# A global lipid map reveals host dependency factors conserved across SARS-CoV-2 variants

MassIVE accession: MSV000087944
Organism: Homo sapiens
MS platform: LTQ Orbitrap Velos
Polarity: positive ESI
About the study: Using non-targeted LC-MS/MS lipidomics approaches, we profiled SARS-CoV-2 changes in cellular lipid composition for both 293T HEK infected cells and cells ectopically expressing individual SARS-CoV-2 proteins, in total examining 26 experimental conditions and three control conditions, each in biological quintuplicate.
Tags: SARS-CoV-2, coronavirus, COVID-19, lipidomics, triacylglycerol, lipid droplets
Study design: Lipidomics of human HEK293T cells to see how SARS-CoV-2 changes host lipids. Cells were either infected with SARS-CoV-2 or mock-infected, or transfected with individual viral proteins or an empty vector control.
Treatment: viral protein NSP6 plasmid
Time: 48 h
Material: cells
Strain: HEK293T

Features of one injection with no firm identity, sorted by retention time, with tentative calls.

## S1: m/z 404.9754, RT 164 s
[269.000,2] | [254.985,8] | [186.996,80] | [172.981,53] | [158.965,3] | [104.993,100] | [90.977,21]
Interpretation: Reads as salt cluster ion (C8H9O8F3Na5+). (p = 0.94)

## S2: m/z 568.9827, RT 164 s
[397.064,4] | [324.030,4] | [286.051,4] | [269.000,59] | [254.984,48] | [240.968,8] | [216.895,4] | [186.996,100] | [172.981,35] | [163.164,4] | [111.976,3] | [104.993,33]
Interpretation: Reads as salt cluster ion (C12H15O12F3Na7+). (p = 0.68)

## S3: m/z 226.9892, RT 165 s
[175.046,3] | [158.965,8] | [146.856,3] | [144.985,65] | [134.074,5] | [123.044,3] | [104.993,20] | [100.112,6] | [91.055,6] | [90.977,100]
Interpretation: Likely inorganic or metal-containing ion. (p = 0.80)

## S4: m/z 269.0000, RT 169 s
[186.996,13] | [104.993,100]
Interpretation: Reads as salt cluster ion (C6H9O6Na4+). (p = 0.97)

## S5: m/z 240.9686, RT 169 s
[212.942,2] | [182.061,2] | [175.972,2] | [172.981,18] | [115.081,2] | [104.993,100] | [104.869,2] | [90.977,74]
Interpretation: Reads as salt cluster ion (C4H5O6Na4+). (p = 0.97)

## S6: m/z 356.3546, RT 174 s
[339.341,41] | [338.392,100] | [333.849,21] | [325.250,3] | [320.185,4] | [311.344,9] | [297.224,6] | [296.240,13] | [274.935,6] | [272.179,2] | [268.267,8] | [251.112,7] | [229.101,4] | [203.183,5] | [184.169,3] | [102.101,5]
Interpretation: Tentative composition C22H46NO2+. Much of the strong signal is not assigned to this ion.

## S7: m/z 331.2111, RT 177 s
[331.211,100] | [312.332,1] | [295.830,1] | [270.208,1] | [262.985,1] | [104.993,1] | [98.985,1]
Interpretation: Tentative composition C15H32NaO6+. Another ion of the same compound would help confirm this.

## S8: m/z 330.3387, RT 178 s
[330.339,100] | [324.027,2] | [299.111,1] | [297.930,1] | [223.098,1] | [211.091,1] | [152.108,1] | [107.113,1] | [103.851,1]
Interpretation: Tentative composition C20H44NO2+.

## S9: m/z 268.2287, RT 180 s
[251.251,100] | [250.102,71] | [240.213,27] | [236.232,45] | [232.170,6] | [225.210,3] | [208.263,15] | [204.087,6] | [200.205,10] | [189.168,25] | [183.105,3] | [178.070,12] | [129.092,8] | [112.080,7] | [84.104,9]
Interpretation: Tentative composition C16H30NO2+. Another ion of the same compound would help confirm this. Much of the strong signal is not assigned to this ion.

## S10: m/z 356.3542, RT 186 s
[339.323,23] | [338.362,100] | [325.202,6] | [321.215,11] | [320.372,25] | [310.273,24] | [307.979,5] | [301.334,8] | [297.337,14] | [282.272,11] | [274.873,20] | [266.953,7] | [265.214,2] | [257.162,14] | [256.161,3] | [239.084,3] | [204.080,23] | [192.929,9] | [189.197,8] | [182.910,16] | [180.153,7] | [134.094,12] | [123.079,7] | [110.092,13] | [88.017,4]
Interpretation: Tentative composition C22H46NO2+. Much of the strong signal is not assigned to this ion.

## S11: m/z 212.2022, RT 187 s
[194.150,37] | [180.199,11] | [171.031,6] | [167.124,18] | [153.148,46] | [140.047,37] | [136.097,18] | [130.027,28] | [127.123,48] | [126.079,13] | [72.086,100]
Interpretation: Tentative composition C13H26NO+. Much of the strong signal is not assigned to this ion.

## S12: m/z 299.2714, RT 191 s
[299.271,100] precursor | [254.213,26] C15H28NO2+ (C2H7N lost) | [238.140,2] | [232.077,1] | [224.986,1] | [204.866,2] | [177.929,1] | [136.920,2] | [96.097,1] | [90.946,1]
Interpretation: Tentative composition C17H35N2O2+. A better scan would help confirm this. (p = 0.73)

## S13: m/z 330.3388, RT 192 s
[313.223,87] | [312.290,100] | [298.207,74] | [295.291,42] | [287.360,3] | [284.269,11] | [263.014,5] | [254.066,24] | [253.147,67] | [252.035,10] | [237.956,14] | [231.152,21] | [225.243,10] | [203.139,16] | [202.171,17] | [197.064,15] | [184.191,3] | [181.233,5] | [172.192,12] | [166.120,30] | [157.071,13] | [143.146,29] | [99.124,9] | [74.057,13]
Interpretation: Tentative composition C20H44NO2+. Much of the strong signal is not assigned to this ion.

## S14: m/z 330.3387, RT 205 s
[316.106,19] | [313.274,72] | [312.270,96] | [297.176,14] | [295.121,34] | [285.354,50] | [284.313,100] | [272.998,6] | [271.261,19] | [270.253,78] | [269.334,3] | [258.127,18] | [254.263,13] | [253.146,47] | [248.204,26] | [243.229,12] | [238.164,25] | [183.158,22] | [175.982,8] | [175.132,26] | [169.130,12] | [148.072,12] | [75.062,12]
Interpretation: Tentative composition C20H44NO2+. Much of the strong signal is not assigned to this ion.

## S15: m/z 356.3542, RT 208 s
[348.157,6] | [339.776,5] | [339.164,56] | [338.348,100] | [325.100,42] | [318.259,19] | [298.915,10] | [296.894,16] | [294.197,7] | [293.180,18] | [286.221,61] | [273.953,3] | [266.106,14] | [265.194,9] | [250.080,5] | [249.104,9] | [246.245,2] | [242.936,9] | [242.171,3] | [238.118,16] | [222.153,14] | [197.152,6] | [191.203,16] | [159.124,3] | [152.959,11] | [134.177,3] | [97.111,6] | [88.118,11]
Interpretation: Tentative composition C22H46NO2+. Much of the strong signal is not assigned to this ion.

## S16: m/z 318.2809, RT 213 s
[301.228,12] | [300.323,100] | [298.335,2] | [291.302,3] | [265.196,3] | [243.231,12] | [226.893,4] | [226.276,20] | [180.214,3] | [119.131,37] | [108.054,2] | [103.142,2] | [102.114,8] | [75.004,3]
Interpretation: Tentative composition C21H36NO+. Much of the strong signal is not assigned to this ion.
